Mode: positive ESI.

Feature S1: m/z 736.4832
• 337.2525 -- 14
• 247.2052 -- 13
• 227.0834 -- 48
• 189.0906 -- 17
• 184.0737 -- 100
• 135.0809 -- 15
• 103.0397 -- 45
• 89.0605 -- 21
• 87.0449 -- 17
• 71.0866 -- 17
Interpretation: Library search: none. Formula: undetermined. By mass alone: 135.0809 C9H11O+, 103.0397 C4H7O3+, 89.0605 C4H9O2+, 87.0449 C4H7O2+. Commonly read as 89.0605 (polyethylene glycol unit), though other structures fit. Retention time: 14.9 min.

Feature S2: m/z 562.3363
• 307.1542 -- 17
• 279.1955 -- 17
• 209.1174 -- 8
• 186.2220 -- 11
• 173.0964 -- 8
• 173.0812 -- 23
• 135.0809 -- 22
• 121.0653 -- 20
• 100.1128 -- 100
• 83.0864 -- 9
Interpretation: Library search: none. Candidate ion formulas, none certain: C31H48NO8+ (score 0.73, explains 84%). If C31H48NO8+: fragment formulas: 307.1542 C17H23O5+, 279.1955 C17H27O3+, 209.1174 C12H17O3+, 186.2220 C12H28N+, 173.0964 C12H13O+, 173.0812 C8H13O4+, 135.0809 C9H11O+, 121.0653 C8H9O+, 100.1128 C6H14N+, 83.0864 C6H11+. Retention time: 14.9 min.

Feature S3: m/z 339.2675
• 339.2676 -- 100 <C24H35O+ (precursor)>
• 322.2612 -- 22
• 321.2578 -- 84 <C24H33+>
• 135.1176 -- 15 <C10H15+>
• 109.1014 -- 15 <C8H13+>
• 105.0705 -- 16 <C8H9+>
• 97.1017 -- 11 <C7H13+>
• 95.0864 -- 18 <C7H11+>
• 83.0863 -- 14 <C6H11+>
• 81.0706 -- 14 <C6H9+>
Interpretation: Ion formula probably C24H35O+. Estimated probability 0.83. Retention time: 14.9 min.

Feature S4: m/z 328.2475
• 205.1955 -- 24 <C15H25+>
• 149.1328 -- 26 <C11H17+>
• 135.1171 -- 18 <C10H15+>
• 123.1173 -- 37 <C9H15+>
• 109.1017 -- 43 <C8H13+>
• 98.9849 -- 34
• 95.0863 -- 100 <C7H11+>
• 89.0605 -- 16
• 85.0656 -- 55 <C5H9O+>
• 81.0708 -- 22 <C6H9+>
Interpretation: Likely formula C18H30O4 ([M+NH4]+, ion C18H34NO4+). Estimated probability 0.85. Retention time: 14.9 min.

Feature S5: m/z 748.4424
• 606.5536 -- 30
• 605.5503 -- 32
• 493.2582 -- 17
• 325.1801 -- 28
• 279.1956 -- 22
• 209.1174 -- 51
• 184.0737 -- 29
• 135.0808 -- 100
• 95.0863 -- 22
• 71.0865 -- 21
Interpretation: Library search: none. Formula: undetermined. By mass alone: 135.0808 C9H11O+, 95.0863 C7H11+. Retention time: 14.9 min.

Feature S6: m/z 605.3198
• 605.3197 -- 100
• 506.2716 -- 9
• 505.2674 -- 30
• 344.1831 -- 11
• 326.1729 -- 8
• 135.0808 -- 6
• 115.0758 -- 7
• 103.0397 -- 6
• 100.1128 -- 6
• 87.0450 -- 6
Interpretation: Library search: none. Formula: undetermined. By mass alone: 135.0808 C9H11O+, 115.0758 C6H11O2+, 103.0397 C4H7O3+, 100.1128 C6H14N+, 87.0450 C4H7O2+. Retention time: 14.9 min.

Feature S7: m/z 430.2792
• 165.1641 -- 10 <C12H21+>
• 143.0706 -- 100
• 133.0864 -- 14 <C6H13O3+>
• 123.1172 -- 10 <C9H15+>
• 115.0757 -- 29 <C6H11O2+>
• 109.1017 -- 42 <C8H13+>
• 95.0863 -- 30 <C7H11+>
• 89.0605 -- 26 <C4H9O2+>
• 83.0864 -- 12 <C6H11+>
• 81.0708 -- 17 <C6H9+>
Interpretation: Likely formula C22H36O7 ([M+NH4]+, ion C22H40NO7+). Estimated probability 0.85. Retention time: 15.0 min.

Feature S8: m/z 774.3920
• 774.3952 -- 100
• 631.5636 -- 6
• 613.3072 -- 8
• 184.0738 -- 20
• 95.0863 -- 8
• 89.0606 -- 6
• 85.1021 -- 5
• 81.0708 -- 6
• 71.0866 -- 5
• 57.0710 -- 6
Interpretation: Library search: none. Formula: undetermined. By mass alone: 95.0863 C7H11+, 89.0606 C4H9O2+, 85.1021 C6H13+, 81.0708 C6H9+. Commonly read as 89.0606 (polyethylene glycol unit), though other structures fit. Retention time: 15.0 min.

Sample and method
Sample origin: Fusarium fujikuroi
Acquired on: Q Exactive
Study design: Fusarium fujikuroi was grown in high- or low-nitrogen ICI medium, with or without conditioned medium from Ralstonia solanacearum GMI1000 or its ralsolamycin-deficient ΔrmyA mutant. The study asks how the bacterial lipopeptide ralsolamycin changes fungal secondary metabolite production.
Treatment: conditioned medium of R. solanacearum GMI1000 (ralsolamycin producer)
Material: culture extract
Medium: high-nitrogen ICI medium (60 mM NH4NO3)
Dataset: Fusarium
Keywords: Co-Culture 10% ICI 100% ICI
Repository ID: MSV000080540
